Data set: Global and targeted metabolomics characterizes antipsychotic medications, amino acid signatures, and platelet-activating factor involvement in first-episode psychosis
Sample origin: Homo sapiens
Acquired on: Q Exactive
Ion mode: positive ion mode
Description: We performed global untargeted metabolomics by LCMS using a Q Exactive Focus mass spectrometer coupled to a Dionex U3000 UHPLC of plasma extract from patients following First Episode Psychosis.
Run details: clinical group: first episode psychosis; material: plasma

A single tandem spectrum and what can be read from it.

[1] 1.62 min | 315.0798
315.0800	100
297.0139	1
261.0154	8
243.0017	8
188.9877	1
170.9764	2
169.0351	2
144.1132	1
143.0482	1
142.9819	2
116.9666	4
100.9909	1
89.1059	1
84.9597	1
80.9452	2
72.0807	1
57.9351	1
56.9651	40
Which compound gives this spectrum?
The ion is C10H16N2NaO8+. Another ion of the same compound would help confirm this.
